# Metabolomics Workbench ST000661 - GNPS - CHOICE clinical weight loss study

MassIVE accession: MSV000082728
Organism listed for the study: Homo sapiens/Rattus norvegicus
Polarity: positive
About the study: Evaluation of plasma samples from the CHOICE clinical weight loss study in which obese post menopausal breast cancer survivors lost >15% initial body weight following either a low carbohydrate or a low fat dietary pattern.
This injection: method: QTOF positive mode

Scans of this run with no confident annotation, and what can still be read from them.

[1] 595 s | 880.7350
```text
[149.1317,8] "C11H17+"
[163.1479,7] "C12H19+"
[197.0802,100] "C10H13O4+"
[535.4666,20]
[551.5031,11] "C35H67O4+"
[625.5167,8] "C41H69O4+"
[845.6768,11]
[862.6902,7]
[862.7848,7]
[863.6912,78]
```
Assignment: Ion C56H98NO6+, likely [M+NH4]+ of C56H94O6; structure open. Likely class: Glycerolipids. A better scan would help confirm this. (p = 0.89)

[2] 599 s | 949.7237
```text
[263.2377,2] "C18H31O+"
[337.2733,1] "C21H37O3+"
[571.4698,4]
[573.4829,16] "C35H66NaO4+"
[575.4968,5]
[599.4987,13] "C37H68NaO4+"
[601.5062,1]
[645.4806,2]
[853.7298,3]
[949.7225,100] "C61H98NaO6+ precursor"
```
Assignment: Tentative composition C61H98NaO6+.

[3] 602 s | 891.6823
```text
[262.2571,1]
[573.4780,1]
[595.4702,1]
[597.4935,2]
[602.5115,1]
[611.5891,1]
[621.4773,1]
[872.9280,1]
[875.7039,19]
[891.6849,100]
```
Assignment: Composition C55H96KO6+; not identified further. Another ion of the same compound would help confirm this.

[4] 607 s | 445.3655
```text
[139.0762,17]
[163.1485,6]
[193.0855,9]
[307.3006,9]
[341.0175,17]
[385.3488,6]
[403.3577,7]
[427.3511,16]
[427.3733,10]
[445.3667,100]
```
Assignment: Composition C29H49O3+; not identified further. A better scan would help confirm this.

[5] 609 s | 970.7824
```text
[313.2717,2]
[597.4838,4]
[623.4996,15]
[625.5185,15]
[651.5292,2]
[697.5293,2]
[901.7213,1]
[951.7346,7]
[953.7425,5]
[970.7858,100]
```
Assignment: Tentative composition C63H104NO6+.

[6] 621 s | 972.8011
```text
[267.2693,4] "C18H35O+"
[599.5046,13] "C39H67O4+"
[627.5357,12] "C41H71O4+"
[651.5324,7] "C43H71O4+"
[671.4997,5]
[673.5342,3]
[675.5609,13] "C45H73NO3+•"
[854.7275,5] "C54H96NO6+ loss of C9H10"
[955.7984,12] "C63H105NO5+•"
[972.8051,100] "C63H106NO6+ precursor"
```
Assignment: Composition C63H106NO6+; not identified further. Likely class: Glycerolipids. A better scan would help confirm this. (p = 0.97)

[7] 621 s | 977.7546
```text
[628.5375,14]
[630.5478,22]
[656.5475,11] "C44H73NaO2+•"
[675.5219,23]
[678.5564,22]
[679.5636,12]
[783.5666,9]
[892.7597,10]
[960.7974,12]
[977.7542,100] "C63H102NaO6+ precursor"
```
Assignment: Composition C63H102NaO6+; not identified further. Likely class: Glycerolipids. Another ion of the same compound would help confirm this. (p = 0.98)

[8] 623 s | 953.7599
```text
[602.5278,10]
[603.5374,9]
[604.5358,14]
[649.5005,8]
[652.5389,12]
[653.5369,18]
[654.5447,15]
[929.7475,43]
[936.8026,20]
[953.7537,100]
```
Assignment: Tentative composition C61H102NaO6+. A better scan would help confirm this.

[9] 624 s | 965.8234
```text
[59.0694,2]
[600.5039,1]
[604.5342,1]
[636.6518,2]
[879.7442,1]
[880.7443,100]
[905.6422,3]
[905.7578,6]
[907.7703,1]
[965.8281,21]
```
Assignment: Tentative composition C61H109N2O6+. Another ion of the same compound would help confirm this.

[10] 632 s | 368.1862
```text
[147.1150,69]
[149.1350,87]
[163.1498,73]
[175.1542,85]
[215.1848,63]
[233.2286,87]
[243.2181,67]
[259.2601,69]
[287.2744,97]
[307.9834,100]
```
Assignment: Tentative composition C22H26NO4+. A better scan would help confirm this. Much of the strong signal is not assigned to this ion.

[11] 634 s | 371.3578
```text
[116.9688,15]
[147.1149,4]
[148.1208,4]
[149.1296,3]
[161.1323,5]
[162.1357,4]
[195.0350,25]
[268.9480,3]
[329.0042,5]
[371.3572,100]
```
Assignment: By mass alone: 161.1323 C12H17+. No formula scored well. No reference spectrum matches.

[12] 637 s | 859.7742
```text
[135.1179,1]
[265.2510,1]
[369.3506,2] "C27H45+"
[575.5045,2] "C37H67O4+"
[577.5164,28] "C37H69O4+"
[579.5312,2]
[603.5312,22]
[841.7573,3]
[857.0206,2]
[859.7712,100] "C55H103O6+ precursor"
```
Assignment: Tentative composition C55H103O6+.

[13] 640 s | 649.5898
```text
[81.0716,3]
[189.1642,2] "C14H21+"
[259.2416,2] "C19H31+"
[347.2946,2] "C23H39O2+"
[361.3109,11] "C24H41O2+"
[369.3513,19] "C27H45+"
[373.3065,6]
[387.3281,2]
[401.3397,2] "C27H45O2+"
[649.5902,100] "C45H77O2+ precursor"
```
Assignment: A weak lead: CE 18:2, C45H76O2, [M+H]+. (p = 0.55)

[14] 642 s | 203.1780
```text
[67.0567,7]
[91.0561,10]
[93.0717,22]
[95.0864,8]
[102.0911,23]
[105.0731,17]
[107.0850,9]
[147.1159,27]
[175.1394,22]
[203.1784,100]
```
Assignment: Composition C15H23+; not identified further. A better scan would help confirm this.

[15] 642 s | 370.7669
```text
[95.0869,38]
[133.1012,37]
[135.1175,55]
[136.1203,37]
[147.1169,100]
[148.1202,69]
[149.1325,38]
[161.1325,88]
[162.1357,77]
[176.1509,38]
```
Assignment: By mass alone: 161.1325 C12H17+, 149.1325 C11H17+, 147.1169 C11H15+, 135.1175 C10H15+, 133.1012 C10H13+. No formula scored well. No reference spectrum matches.
